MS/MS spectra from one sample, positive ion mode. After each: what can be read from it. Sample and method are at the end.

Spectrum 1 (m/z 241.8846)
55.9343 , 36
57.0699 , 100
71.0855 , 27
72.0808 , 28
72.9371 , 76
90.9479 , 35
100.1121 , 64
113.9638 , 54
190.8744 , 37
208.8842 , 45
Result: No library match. Formula: undetermined. RT 32 s.

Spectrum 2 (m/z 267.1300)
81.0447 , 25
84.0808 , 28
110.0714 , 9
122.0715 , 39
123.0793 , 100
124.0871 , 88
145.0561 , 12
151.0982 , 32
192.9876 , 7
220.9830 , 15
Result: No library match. Formula: undetermined. Small ions: 84.0808 C5H10N+, 81.0447 C4H5N2+. Possible markers: 84.0808 (lysine or pipecolate immonium). RT 40 s.

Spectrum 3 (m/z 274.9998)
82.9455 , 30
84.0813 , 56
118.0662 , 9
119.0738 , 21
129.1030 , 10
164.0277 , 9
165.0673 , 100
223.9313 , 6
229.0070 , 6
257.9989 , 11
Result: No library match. Formula: undetermined. RT 40 s.

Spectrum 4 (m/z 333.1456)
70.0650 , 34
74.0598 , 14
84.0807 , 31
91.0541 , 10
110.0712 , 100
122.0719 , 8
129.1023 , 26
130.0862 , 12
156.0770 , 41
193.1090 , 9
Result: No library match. Formula: undetermined. Small ions: 156.0770 C6H10N3O2+, 130.0862 C6H12NO2+, 129.1023 C6H13N2O+, 110.0712 C5H8N3+, 91.0541 C7H7+, 84.0807 C5H10N+, 74.0598 C3H8NO+, 70.0650 C4H8N+. Possible markers: 110.0712 (histidine immonium), 84.0807 (lysine or pipecolate immonium), 70.0650 (proline immonium). RT 44 s.

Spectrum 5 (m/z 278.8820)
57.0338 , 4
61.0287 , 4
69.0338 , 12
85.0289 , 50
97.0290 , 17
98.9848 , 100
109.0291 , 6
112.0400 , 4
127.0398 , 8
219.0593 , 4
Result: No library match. Formula: undetermined. Small ions: 69.0338 C4H5O+. RT 49 s.

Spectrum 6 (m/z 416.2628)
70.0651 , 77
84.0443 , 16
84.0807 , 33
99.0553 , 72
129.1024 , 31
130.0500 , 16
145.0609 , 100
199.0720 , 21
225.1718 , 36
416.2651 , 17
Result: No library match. Formula: undetermined. Small ions: 145.0609 C5H9N2O3+, 130.0500 C5H8NO3+, 129.1024 C6H13N2O+, 99.0553 C4H7N2O+, 84.0807 C5H10N+, 84.0443 C4H6NO+, 70.0651 C4H8N+. Possible markers: 84.0807 (lysine or pipecolate immonium), 84.0443 (glutamate or glutamine fragment), 70.0651 (proline immonium). RT 72 s.

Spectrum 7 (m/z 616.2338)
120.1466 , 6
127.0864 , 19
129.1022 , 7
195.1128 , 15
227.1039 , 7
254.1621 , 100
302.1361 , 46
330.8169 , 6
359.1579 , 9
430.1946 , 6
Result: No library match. Formula: undetermined. Small ions: 129.1022 C6H13N2O+, 127.0864 C6H11N2O+. RT 79 s.

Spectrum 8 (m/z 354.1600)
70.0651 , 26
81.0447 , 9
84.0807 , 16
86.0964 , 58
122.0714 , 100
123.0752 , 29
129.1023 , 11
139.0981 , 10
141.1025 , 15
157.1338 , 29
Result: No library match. Tentative formulas, best first: C15H24N5O3S+ (92% of fragment height). Small ions: 157.1338 C8H17N2O+, 141.1025 C7H13N2O+, 139.0981 C6H11N4+, 129.1023 C6H13N2O+, 122.0714 C6H8N3+, 86.0964 C5H12N+, 84.0807 C5H10N+, 81.0447 C4H5N2+, 70.0651 C4H8N+. Possible markers: 86.0964 (leucine or isoleucine immonium), 84.0807 (lysine or pipecolate immonium), 70.0651 (proline immonium). RT 80 s.

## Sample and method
Sample origin: Escherichia coli
Instrument: Orbitrap ID-X
Method: Orbitrap ID-X LC-MS/MS
Extract: XAD resin
Project: Non-targeted LC-MS/MS of culture extract of heterologous lasso peptide production strains
MassIVE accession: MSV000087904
